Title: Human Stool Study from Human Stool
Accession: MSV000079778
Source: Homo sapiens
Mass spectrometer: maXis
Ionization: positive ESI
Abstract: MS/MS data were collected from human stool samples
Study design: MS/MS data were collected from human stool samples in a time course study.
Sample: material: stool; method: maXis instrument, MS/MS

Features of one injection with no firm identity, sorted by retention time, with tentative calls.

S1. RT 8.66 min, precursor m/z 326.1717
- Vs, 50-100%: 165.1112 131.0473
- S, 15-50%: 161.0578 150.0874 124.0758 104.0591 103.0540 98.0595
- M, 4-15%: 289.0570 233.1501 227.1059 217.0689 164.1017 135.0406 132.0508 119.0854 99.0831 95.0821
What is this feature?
Ion formula probably C20H24NO3+. A better scan would help confirm this.
Structure candidates for C20H23NO3 [M+H]+, most likely first: 2,6-bis(4-methoxyphenyl)-3-methylpiperidin-4-one, COc1ccc(C2CC(=O)C(C)C(c3ccc(OC)cc3)N2)cc1: 7%; CCOC(CNC(=O)C=Cc1ccccc1)c1ccc(OC)cc1: 3%; not listed: 90%
Peak formulas, by exact mass: 98.0595: C5H8NO+; 103.0540: C8H7+; 119.0854: C9H11+; 124.0758: C7H10NO+; 131.0473: C9H7O+; 161.0578: C10H9O2+; 227.1059: C15H15O2+ (C5H9NO lost)

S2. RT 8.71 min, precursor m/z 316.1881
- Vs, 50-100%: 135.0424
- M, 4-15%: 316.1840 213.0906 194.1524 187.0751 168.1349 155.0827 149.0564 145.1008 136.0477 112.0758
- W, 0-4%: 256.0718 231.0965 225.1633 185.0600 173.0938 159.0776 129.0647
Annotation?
Likely piperettine, O=C(CCCCC=Cc1ccc2c(c1)OCO2)N1CCCCC1 (C19H25NO3, [M+H]+). Likely class: Benzodioxoles.
Structure candidates for C19H25NO3 [M+H]+, most likely first: piperettine, O=C(CCCCC=Cc1ccc2c(c1)OCO2)N1CCCCC1: 77%; not listed: 23%
Peak formulas, by exact mass: 112.0758: C6H10NO+; 135.0424: C8H7O2+; 145.1008: C11H13+; 187.0751: C12H11O2+; 194.1524: C12H20NO+; 213.0906: C14H13O2+

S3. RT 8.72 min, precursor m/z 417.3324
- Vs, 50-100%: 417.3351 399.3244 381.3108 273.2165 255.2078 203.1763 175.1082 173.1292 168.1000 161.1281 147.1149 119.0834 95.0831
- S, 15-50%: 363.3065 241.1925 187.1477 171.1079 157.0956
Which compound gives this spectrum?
Ion formula C27H45O3+; adduct and structure open. Much of the strong signal is not assigned to this ion.

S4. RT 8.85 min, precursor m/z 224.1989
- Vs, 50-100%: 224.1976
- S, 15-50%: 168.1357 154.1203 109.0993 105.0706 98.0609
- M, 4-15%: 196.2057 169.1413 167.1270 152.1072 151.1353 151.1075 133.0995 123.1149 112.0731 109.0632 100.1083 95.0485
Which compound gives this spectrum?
Ion formula C14H26NO+; adduct and structure open. A better scan would help confirm this.

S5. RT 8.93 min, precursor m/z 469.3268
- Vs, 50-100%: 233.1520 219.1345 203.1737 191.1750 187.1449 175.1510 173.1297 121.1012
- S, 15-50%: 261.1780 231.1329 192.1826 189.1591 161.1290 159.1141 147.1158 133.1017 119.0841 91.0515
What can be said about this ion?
Ion formula probably C30H45O4+. A better scan would help confirm this. Much of the strong signal is not assigned to this ion.

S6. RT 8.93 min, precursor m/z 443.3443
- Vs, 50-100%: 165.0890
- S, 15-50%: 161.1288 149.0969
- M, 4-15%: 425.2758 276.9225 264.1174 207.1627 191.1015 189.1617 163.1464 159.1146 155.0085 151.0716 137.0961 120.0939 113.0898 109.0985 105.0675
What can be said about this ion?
By mass alone: 163.1464 C12H19+, 137.0961 C9H13O+. No formula scored well. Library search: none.

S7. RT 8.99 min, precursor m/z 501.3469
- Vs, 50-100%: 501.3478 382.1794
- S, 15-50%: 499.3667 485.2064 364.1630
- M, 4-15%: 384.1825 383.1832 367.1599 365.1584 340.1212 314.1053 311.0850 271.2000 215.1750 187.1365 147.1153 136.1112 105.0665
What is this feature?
By mass alone: 147.1153 C11H15+, 136.1112 C9H14N+. No formula scored well. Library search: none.

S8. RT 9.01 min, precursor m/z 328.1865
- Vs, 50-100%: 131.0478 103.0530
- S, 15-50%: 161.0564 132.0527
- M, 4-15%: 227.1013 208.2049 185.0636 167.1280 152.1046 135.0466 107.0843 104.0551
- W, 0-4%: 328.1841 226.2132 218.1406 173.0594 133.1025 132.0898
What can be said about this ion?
Ion formula probably C20H26NO3+. A better scan would help confirm this.
Peak formulas, by exact mass: 103.0530: C8H7+; 107.0843: C8H11+; 131.0478: C9H7O+

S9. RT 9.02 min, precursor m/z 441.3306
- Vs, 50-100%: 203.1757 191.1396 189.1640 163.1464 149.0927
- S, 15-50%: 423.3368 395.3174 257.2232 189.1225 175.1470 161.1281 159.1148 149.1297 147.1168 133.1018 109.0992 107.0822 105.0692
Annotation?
Ion formula probably C29H45O3+. A better scan would help confirm this. Much of the strong signal is not assigned to this ion.

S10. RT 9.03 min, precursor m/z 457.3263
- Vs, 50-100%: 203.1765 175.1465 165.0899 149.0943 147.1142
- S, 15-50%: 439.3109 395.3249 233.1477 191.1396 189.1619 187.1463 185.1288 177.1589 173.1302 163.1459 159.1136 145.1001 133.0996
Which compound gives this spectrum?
Ion formula probably C29H45O4+.

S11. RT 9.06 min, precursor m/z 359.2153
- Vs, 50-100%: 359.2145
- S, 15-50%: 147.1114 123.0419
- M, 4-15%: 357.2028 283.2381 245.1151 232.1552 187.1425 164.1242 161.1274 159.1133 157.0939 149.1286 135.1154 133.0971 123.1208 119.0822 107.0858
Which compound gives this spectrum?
Ion formula probably C20H32NaO4+. A better scan would help confirm this.

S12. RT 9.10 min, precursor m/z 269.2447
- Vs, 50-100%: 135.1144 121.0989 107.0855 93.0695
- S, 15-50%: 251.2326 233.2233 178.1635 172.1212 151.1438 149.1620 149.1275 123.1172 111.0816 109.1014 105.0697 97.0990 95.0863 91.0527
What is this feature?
Ion formula probably C17H33O2+. A better scan would help confirm this. Much of the strong signal is not assigned to this ion.

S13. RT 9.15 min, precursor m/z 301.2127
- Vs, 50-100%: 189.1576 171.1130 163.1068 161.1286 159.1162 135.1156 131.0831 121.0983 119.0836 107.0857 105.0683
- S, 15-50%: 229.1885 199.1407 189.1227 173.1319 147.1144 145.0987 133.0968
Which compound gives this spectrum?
Ion formula probably C20H29O2+. Much of the strong signal is not assigned to this ion.

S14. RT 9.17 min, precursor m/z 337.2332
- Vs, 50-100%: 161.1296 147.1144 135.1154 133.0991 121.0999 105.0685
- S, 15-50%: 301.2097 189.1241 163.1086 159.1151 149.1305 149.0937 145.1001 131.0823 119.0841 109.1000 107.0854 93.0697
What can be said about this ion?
Ion formula C20H33O4+; adduct and structure open.

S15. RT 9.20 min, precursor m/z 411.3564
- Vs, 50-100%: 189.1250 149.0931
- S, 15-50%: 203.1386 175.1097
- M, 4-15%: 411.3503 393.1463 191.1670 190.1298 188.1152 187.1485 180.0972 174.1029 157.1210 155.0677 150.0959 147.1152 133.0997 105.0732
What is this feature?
Probably FA 18:1 amide of lysine, C24H46N2O3, as [M+H]+.
Peak formulas, by exact mass: 133.0997: C10H13+; 147.1152: C11H15+; 157.1210: C9H17O2+; 174.1029: C12H14O+•; 175.1097: C12H15O+; 189.1250: C13H17O+; 203.1386: C9H19N2O3+; 411.3503: C24H47N2O3+ precursor

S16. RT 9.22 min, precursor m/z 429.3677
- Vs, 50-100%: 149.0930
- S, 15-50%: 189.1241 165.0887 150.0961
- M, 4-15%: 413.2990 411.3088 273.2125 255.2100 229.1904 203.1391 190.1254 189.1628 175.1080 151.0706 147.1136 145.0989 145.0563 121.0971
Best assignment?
Ion formula probably C29H49O2+. A better scan would help confirm this. Much of the strong signal is not assigned to this ion.

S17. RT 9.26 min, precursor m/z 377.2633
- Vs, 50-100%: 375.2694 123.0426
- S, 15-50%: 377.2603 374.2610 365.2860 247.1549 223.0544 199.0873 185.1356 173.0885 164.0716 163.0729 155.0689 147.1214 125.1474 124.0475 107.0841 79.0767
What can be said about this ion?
No formula scored well. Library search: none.

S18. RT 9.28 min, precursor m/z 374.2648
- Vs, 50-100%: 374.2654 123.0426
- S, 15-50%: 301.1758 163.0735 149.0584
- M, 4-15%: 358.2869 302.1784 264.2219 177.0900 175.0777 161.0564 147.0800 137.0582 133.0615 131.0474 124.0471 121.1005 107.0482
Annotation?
Ion formula probably C23H36NO3+.
Peak formulas, by exact mass: 107.0482: C7H7O+; 121.1005: C9H13+; 123.0426: C7H7O2+; 131.0474: C9H7O+; 137.0582: C8H9O2+; 147.0800: C10H11O+; 149.0584: C9H9O2+; 163.0735: C10H11O2+; 177.0900: C11H13O2+; 301.1758: C19H25O3+ (C4H11N lost); 374.2654: C23H36NO3+ precursor

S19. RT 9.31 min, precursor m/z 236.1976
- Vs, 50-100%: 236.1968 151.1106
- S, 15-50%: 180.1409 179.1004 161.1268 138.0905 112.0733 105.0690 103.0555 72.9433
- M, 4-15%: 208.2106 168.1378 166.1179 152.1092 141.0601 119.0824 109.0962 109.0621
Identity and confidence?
No formula scored well. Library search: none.

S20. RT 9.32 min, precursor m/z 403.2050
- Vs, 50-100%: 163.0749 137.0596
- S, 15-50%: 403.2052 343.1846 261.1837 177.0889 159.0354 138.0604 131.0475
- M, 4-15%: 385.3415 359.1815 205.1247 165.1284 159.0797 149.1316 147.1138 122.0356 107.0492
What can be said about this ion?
Mass differences fit C2H4O2 to 343.1846. By mass alone: 149.1316 C11H17+, 107.0492 C7H7O+. No formula scored well. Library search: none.

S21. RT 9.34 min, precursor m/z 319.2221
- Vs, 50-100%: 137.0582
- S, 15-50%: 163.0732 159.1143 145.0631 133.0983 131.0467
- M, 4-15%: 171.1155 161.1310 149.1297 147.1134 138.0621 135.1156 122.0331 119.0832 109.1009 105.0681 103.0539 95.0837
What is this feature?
By mass alone: 135.1156 C10H15+, 109.1009 C8H13+, 103.0539 C8H7+. Candidate ion formulas, none certain: C18H32NaO3+ (score 0.11, explains 88%). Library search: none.

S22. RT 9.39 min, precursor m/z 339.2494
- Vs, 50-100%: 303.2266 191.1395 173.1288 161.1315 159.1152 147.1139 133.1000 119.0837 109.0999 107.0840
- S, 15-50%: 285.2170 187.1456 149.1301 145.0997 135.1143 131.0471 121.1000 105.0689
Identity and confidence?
Ion formula C20H35O4+; adduct and structure open.

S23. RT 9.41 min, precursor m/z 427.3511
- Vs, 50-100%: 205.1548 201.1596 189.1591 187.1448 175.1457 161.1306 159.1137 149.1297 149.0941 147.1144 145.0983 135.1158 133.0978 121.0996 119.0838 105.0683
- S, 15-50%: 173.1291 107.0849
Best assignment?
Ion formula probably C29H47O2+. A better scan would help confirm this. Much of the strong signal is not assigned to this ion.

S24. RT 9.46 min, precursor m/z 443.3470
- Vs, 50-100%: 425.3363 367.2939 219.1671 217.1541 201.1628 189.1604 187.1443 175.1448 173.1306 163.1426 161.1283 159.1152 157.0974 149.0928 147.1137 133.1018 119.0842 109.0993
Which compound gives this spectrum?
Ion formula probably C29H47O3+. A better scan would help confirm this. Much of the strong signal is not assigned to this ion.

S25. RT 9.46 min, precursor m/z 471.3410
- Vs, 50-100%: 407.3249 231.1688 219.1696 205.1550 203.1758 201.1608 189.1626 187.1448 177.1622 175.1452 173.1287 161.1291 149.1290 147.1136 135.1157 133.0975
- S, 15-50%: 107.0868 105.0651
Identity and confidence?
Ion formula C30H47O4+; adduct and structure open. A better scan would help confirm this. Much of the strong signal is not assigned to this ion.
